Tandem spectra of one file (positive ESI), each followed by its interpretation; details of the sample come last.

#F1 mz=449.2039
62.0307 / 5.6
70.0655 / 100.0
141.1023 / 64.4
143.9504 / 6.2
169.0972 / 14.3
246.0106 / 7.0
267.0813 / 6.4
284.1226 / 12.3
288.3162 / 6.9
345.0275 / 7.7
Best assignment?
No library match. No confident formula. By mass alone: 169.0972 C8H13N2O2+, 141.1023 C7H13N2O+, 70.0655 C4H8N+. Often a marker: 70.0655 (proline immonium); isomers are possible. RT = 128 s

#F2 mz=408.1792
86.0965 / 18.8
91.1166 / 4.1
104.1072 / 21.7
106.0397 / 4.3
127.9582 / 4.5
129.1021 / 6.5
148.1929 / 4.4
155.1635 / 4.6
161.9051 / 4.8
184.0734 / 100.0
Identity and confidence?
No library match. No confident formula. By mass alone: 104.1072 C5H14NO+, 86.0965 C5H12N+. Often a marker: 104.1072 (choline); isomers are possible. RT = 134 s

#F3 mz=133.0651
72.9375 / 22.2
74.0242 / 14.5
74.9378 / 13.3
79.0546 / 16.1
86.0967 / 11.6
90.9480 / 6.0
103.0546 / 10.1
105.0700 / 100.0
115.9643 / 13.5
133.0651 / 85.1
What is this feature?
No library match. No confident formula. Precursor loses CO to 105.0700, CH2O to 103.0546. By mass alone: 105.0700 C8H9+, 103.0546 C8H7+, 86.0967 C5H12N+, 79.0546 C6H7+. RT = 139 s

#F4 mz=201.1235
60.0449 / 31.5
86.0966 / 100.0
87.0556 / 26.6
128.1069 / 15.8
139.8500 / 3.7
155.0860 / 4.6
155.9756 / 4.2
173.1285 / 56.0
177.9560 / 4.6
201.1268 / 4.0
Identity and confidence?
Likely formula C9H16N2O3 ([M+H]+, ion C9H17N2O3+). Estimated probability 0.86. RT = 187 s.
Peak assignments: 60.0449 C2H6NO+ | 86.0966 C5H12N+ | 87.0556 C3H7N2O+ | 128.1069 C7H14NO+ (C2H3NO2 lost) | 173.1285 C8H17N2O2+ (CO lost)
Possible structures (probability): CC(C)CC1N=C(O)C(CO)N=C1O as [M+H]+: 0.30 | Cyclo-(Ile-Ser), CCC(C)C1NC(=O)C(CO)NC1=O as [M+H]+: 0.14 | Serylleucine, CC(C)CC(NC(=O)C(N)CO)C(=O)O as [M+H-H2O]+: 0.05 | not listed: 0.51

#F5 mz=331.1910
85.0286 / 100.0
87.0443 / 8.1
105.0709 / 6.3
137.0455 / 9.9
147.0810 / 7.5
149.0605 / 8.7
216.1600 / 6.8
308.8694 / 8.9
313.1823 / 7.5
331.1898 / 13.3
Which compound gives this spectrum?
Best ion formula, uncertain: C20H27O4+. Estimated probability 0.86. RT = 236 s.
Peak assignments: 85.0286 C4H5O2+ | 87.0443 C4H7O2+ | 105.0709 C8H9+ | 147.0810 C10H11O+ | 149.0605 C9H9O2+ | 331.1898 C20H27O4+ (precursor)
Possible structures for C20H26O4 [M+H]+ (probability): CC(=O)C1C(=O)CC(C)(O)C(C(C)=O)C1c1ccc(C(C)C)cc1: 0.11 | Penicillipyrone B, Cc1cc(=O)c2c(o1)OC1C(CCC3C(C)(C)C(=O)CCC13C)C2: 0.06 | CC=CCC1CC(O)C(C)CC=CCc2cccc(O)c2C(=O)O1: 0.05 | not listed: 0.78

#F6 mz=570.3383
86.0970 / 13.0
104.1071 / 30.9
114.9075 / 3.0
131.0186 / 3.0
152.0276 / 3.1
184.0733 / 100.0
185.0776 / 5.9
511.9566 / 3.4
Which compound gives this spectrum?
Tentatively the lipid LPC 18:1;O3 (C26H52NO10P, [M+H]+). Estimated probability 0.93. RT = 252 s.
Peak assignments: 86.0970 C5H12N+ | 104.1071 C5H14NO+ | 184.0733 C5H15NO4P+

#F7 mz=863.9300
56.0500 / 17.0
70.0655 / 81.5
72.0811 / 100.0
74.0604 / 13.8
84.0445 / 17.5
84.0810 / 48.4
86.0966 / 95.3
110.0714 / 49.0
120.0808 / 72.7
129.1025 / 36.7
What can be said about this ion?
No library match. No confident formula. By mass alone: 129.1025 C6H13N2O+, 120.0808 C8H10N+, 110.0714 C5H8N3+, 86.0966 C5H12N+, 84.0810 C5H10N+, 84.0445 C4H6NO+, 74.0604 C3H8NO+, 72.0811 C4H10N+, 70.0655 C4H8N+, 56.0500 C3H6N+. Often a marker: 120.0808 (phenylalanine immonium), 110.0714 (histidine immonium), 86.0966 (leucine or isoleucine immonium); isomers are possible. RT = 269 s

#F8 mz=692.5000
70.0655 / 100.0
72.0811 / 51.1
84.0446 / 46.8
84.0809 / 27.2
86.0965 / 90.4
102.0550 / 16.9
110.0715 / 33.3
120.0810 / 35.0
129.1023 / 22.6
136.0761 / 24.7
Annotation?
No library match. Candidate ion formulas, none certain: C42H66N3O5+ (score 0.14, explains 100%). By mass alone: 136.0761 C8H10NO+, 129.1023 C6H13N2O+, 120.0810 C8H10N+, 110.0715 C5H8N3+, 102.0550 C4H8NO2+, 86.0965 C5H12N+, 84.0809 C5H10N+, 84.0446 C4H6NO+, 72.0811 C4H10N+, 70.0655 C4H8N+. Often a marker: 136.0761 (tyrosine immonium), 120.0810 (phenylalanine immonium), 110.0715 (histidine immonium); isomers are possible. RT = 274 s

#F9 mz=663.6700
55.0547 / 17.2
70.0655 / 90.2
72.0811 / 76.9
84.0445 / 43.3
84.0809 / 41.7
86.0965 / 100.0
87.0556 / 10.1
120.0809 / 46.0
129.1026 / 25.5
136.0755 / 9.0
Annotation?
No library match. No confident formula. By mass alone: 136.0755 C8H10NO+, 129.1026 C6H13N2O+, 120.0809 C8H10N+, 87.0556 C3H7N2O+, 86.0965 C5H12N+, 84.0809 C5H10N+, 84.0445 C4H6NO+, 72.0811 C4H10N+, 70.0655 C4H8N+, 55.0547 C4H7+. Often a marker: 120.0809 (phenylalanine immonium), 86.0965 (leucine or isoleucine immonium), 84.0809 (lysine or pipecolate immonium); isomers are possible. RT = 276 s

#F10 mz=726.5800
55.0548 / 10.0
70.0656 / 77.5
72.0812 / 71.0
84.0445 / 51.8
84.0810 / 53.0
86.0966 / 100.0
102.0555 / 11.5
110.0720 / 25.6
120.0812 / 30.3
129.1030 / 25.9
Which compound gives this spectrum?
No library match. No confident formula. By mass alone: 129.1030 C6H13N2O+, 120.0812 C8H10N+, 102.0555 C4H8NO2+, 86.0966 C5H12N+, 84.0810 C5H10N+, 84.0445 C4H6NO+, 72.0812 C4H10N+, 70.0656 C4H8N+, 55.0548 C4H7+. Often a marker: 120.0812 (phenylalanine immonium), 84.0810 (lysine or pipecolate immonium), 84.0445 (glutamate or glutamine fragment); isomers are possible. RT = 278 s

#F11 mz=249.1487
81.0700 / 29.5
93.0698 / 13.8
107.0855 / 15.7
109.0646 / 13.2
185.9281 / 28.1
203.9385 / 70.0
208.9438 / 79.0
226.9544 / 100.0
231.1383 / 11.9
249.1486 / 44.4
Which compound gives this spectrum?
Composition C15H21O3+; not identified further. A better scan would help confirm this. Much of the strong signal is not assigned to this ion. RT = 288 s

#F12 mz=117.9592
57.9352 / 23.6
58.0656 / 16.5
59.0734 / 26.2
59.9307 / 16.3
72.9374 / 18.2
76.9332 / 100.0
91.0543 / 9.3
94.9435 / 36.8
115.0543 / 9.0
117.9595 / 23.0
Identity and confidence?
Likely inorganic or metal-containing ion. Estimated probability 0.80. RT = 308 s

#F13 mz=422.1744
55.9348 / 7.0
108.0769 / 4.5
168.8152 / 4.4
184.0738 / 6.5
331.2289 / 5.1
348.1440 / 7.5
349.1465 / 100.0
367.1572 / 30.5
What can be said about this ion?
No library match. Candidate ion formulas, none certain: C20H28N3O5S+ (score 0.26, explains 67%). RT = 316 s

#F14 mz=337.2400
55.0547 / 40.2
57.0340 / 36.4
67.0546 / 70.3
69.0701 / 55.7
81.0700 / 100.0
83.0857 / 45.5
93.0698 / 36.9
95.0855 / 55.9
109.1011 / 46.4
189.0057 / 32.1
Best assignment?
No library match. Candidate ion formulas, none certain: C17H37O4S+ (score 0.67, explains 88%). If right, neutral C17H36O4S, [M+H]+. If C17H37O4S+: fragment formulas: 109.1011 C8H13+, 95.0855 C7H11+, 93.0698 C7H9+, 83.0857 C6H11+, 81.0700 C6H9+, 69.0701 C5H9+, 67.0546 C5H7+, 57.0340 C3H5O+, 55.0547 C4H7+. RT = 355 s

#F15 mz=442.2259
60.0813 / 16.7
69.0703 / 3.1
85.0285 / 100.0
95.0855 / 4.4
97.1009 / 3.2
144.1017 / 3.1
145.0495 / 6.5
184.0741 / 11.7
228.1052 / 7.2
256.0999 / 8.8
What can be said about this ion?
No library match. No confident formula. By mass alone: 85.0285 C4H5O2+, 60.0813 C3H10N+. Often a marker: 85.0285 (the acylcarnitine marker); isomers are possible. RT = 365 s

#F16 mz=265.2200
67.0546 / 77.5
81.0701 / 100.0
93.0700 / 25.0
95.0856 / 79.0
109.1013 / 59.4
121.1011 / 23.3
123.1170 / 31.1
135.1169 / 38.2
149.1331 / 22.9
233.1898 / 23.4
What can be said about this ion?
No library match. No confident formula. RT = 398 s

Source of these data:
Sample origin: Mus musculus
Instrument: Q Exactive
Material: kidney
Method: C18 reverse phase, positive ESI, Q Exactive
Sex: female
Extract: methanol-water (1:1)
Dataset: ABX 3D Mouse Plates 17-21
Accession: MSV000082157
